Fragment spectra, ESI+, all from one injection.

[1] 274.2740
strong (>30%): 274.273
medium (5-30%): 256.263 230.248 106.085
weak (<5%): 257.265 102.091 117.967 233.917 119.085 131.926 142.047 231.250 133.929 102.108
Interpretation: Ion formula C16H36NO2+; adduct and structure open. RT 14.0 min.

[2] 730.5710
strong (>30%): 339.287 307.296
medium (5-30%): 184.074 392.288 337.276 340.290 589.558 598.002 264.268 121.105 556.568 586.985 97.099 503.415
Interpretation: Best ion formula, uncertain: C41H81NO7P+. Class: Glycerophospholipids. RT 14.2 min.
Peak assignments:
- 264.268 C18H34N+
- 307.296 C21H39O+
- 339.287 C21H39O3+
- 556.568 C35H74NO3+
- 589.558 C39H73O3+

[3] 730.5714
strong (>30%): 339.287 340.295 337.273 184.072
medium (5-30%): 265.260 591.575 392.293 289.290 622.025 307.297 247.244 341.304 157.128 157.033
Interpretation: Best ion formula, uncertain: C41H81NO7P+. Class: Glycerophospholipids. RT 14.2 min.
Peak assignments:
- 289.290 C21H37+
- 307.297 C21H39O+
- 337.273 C21H37O3+
- 339.287 C21H39O3+
- 341.304 C21H41O3+

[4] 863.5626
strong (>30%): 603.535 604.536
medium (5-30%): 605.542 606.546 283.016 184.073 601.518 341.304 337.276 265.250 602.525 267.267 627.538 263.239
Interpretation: Ion C45H84O13P+, likely [M+H]+ of C45H83O13P; structure open. RT 14.3 min.
Peak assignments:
- 265.250 C18H33O+
- 267.267 C18H35O+
- 283.016 C15H8O4P+
- 341.304 C21H41O3+
- 601.518 C39H69O4+
- 603.535 C39H71O4+
- 627.538 C41H71O4+

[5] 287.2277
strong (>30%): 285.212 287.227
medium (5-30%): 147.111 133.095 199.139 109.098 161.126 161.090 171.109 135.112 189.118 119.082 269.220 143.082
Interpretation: Fragments with one fitting formula: 135.112 C5H15N2O2+. RT 14.7 min.

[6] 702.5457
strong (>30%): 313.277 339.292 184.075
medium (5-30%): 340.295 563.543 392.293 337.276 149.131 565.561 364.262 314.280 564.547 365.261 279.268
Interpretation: Best ion formula, uncertain: C39H77NO7P+. Class: Glycerophospholipids. RT 14.8 min.
Peak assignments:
- 149.131 C11H17+
- 279.268 C19H35O+
- 392.293 C20H43NO4P+
- 563.543 C37H71O3+

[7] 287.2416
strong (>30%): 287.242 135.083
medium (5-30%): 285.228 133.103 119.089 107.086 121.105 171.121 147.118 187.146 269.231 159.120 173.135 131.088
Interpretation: Best ion formula, uncertain: C14H31N4O2+. This spectrum alone may not be enough to confirm it. RT 14.8 min.

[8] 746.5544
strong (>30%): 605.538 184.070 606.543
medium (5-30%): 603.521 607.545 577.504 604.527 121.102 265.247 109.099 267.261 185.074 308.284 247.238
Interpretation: Losses from the precursor: C2H8NO4P to 605.538. Fragments with one fitting formula: 121.102 C9H13+. RT 15.4 min.

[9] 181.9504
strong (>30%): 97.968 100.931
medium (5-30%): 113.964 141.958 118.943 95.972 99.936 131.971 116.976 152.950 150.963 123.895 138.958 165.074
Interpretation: Likely inorganic or metal-containing ion. RT 16.6 min.

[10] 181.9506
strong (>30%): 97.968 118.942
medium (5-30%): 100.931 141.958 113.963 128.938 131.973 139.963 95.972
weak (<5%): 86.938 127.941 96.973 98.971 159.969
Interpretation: Likely inorganic or metal-containing ion. RT 16.8 min.

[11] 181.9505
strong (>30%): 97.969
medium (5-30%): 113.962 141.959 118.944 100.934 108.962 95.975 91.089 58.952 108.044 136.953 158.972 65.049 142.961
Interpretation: Likely inorganic or metal-containing ion. RT 17.1 min.

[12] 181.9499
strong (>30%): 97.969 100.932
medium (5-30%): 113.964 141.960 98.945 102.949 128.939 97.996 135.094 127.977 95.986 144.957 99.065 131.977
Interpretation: Likely inorganic or metal-containing ion. RT 17.2 min.

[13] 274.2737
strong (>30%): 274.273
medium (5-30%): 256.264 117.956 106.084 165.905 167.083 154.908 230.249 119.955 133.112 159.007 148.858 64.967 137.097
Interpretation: Best ion formula, uncertain: C16H36NO2+. RT 18.0 min.

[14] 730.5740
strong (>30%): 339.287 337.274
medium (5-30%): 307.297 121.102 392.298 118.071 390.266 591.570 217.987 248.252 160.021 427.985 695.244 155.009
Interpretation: Ion C41H81NO7P+, likely [M+NH4]+ of C41H77O7P; structure open. Class: Glycerophospholipids. RT 18.2 min.
Peak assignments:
- 121.102 C9H13+
- 155.009 C3H8O5P+
- 307.297 C21H39O+
- 337.274 C21H37O3+
- 339.287 C21H39O3+
- 591.570 C39H75O3+

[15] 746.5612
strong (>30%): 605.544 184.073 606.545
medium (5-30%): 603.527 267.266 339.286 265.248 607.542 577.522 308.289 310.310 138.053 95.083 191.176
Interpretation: Best ion formula, uncertain: C41H81NO8P+. A better scan would help confirm this. RT 18.3 min.
Peak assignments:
- 267.266 C18H35O+
- 310.310 C20H40NO+
- 339.286 C21H39O3+
- 607.542 C35H76O5P+

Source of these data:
Mass spectrometer: maXis
Run type: blank
Method: aqueous extract, maXis
Title: Human dataset
Keywords: Human, Gastrointestinal tract
